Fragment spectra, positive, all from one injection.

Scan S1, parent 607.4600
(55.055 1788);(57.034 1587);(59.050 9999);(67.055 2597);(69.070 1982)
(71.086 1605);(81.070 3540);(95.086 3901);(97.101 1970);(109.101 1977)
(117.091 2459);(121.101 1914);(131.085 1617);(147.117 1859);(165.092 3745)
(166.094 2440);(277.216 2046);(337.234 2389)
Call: Best ion formula, uncertain: C36H63O7+. This ion alone may not settle the call. (p = 0.77). RT = 5.5 min.
Fragment ions: 277.216 C18H29O2+ | 165.092 C10H13O2+ | 147.117 C11H15+ | 131.085 C10H11+ | 121.101 C9H13+ | 117.091 C6H13O2+ | 109.101 C8H13+ | 97.101 C7H13+ | 95.086 C7H11+ | 81.070 C6H9+ | 71.086 C5H11+ | 69.070 C5H9+ | 67.055 C5H7+ | 59.050 C3H7O+ | 57.034 C3H5O+ | 55.055 C4H7+

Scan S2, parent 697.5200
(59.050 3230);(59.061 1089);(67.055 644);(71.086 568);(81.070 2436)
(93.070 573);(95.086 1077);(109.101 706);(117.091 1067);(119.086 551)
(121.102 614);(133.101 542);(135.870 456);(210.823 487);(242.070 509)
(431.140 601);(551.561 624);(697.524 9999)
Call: Fragments with one fitting formula: 133.101 C10H13+, 121.102 C9H13+, 119.086 C9H11+, 109.101 C8H13+, 95.086 C7H11+, 93.070 C7H9+, 81.070 C6H9+, 71.086 C5H11+, 67.055 C5H7+, 59.061 C2H7N2+, 59.050 C3H7O+. RT = 5.4 min

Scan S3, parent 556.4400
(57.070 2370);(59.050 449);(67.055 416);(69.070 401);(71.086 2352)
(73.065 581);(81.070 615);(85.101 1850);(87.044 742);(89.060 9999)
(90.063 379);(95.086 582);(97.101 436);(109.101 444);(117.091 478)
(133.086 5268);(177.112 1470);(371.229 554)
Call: [M+NH4]+ of C28H58O9; probably Octaethylene glycol monododecyl ether, CCCCCCCCCCCCOCCOCCOCCOCCOCCOCCOCCOCCO or a near isomer. Class: Organooxygen compounds. (p = 0.73). RT = 5.5 min.
Fragment ions: 371.229 C16H35O9+ | 177.112 C8H17O4+ | 133.086 C6H13O3+ | 117.091 C6H13O2+ | 109.101 C8H13+ | 97.101 C7H13+ | 95.086 C7H11+ | 89.060 C4H9O2+ | 87.044 C4H7O2+ | 85.101 C6H13+ | 81.070 C6H9+ | 73.065 C4H9O+ | 71.086 C5H11+ | 69.070 C5H9+ | 67.055 C5H7+ | 59.050 C3H7O+ | 57.070 C4H9+
Possible structures for C28H58O9 [M+NH4]+ (probability): Octaethylene glycol monododecyl ether, CCCCCCCCCCCCOCCOCCOCCOCCOCCOCCOCCOCCO 73% | something else 27%

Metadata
Organism or sample type: Mus musculus
Acquired on: Q Exactive
Preparation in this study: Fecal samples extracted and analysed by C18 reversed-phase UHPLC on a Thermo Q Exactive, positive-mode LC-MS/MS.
Medium: regular chow diet
Latitude and longitude as deposited: 42.06 N, 87.67 W
Method: C18 RP UHPLC, Q Exactive, positive mode
Strain: C57BL/6N
Treatment: control (no sleep disruption)
Time: day 4 of sleep disruption
Material: feces
Title: ONR MouseStudy
Repository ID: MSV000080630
